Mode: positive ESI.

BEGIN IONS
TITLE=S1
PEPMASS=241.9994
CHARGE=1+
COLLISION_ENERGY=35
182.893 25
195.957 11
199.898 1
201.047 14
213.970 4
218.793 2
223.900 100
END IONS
Reads as inorganic or metal-containing ion. RT = 10.4 min

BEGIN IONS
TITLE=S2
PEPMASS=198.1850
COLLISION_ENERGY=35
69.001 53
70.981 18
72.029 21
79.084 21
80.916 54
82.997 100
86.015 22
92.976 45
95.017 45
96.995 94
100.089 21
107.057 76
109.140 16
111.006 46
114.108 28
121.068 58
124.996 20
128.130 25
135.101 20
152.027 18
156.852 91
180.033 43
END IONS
Tentative composition C12H24NO+. Some main peaks are unassigned, so the spectrum may be mixed. RT = 10.6 min

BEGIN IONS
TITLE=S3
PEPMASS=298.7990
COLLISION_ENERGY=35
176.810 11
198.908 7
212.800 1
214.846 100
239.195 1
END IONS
Reads as inorganic or metal-containing ion. RT = 10.7 min

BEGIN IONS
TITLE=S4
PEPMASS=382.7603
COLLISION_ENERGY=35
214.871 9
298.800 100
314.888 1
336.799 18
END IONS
Reads as inorganic or metal-containing ion. RT = 10.7 min

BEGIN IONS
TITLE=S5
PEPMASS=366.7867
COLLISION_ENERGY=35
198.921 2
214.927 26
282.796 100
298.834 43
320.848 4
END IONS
Reads as inorganic or metal-containing ion. RT = 10.8 min

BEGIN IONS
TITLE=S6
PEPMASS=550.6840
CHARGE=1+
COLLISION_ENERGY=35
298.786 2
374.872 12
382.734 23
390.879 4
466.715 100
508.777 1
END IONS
Reads as inorganic or metal-containing ion. RT = 10.9 min

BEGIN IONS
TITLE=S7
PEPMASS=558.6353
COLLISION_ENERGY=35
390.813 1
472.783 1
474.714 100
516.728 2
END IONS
Reads as inorganic or metal-containing ion. RT = 11.0 min

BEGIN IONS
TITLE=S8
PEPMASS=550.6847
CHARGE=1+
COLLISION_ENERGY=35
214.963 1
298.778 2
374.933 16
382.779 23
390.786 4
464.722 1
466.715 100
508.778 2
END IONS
Reads as inorganic or metal-containing ion. RT = 11.0 min

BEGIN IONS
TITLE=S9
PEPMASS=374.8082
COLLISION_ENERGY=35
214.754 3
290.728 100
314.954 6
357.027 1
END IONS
Reads as inorganic or metal-containing ion. RT = 11.1 min

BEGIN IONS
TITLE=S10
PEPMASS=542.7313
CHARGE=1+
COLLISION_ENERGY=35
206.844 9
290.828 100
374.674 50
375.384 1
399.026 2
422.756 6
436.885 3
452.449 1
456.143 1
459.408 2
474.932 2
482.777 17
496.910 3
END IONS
Reads as inorganic or metal-containing ion. RT = 11.1 min

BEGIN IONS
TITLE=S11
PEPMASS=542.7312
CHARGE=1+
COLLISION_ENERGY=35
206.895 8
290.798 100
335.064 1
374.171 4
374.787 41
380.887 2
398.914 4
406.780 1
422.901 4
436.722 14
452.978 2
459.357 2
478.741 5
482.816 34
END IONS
Reads as inorganic or metal-containing ion. RT = 11.2 min

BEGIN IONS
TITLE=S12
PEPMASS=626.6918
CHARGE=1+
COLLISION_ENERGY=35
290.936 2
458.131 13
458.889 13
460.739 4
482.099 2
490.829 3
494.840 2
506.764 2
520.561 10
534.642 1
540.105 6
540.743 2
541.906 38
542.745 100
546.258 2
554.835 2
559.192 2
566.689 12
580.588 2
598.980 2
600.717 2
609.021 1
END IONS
Reads as inorganic or metal-containing ion. RT = 11.2 min

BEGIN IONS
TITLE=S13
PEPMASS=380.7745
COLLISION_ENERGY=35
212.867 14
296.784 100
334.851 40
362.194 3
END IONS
Reads as inorganic or metal-containing ion. RT = 11.3 min

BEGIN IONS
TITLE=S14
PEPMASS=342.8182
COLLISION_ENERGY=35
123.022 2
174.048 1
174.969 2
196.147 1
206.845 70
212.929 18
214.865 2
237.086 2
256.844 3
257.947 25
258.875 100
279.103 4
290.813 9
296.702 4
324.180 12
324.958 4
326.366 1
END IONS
Reads as inorganic or metal-containing ion. RT = 11.4 min

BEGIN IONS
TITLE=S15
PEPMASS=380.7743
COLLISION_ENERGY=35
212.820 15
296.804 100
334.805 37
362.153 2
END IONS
Reads as inorganic or metal-containing ion. This scan alone may not settle the call. RT = 11.4 min

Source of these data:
Listed for the study as a whole: Petroselinum crispum, blank sample
Instrument: LTQ-FT (Thermo Fisher Scientific)
Sample metadata: tissue: root; treatment: cultivation shelf grown, 34S labeled; cultivar: Paramount
Title: LC-MS analysis of parsley
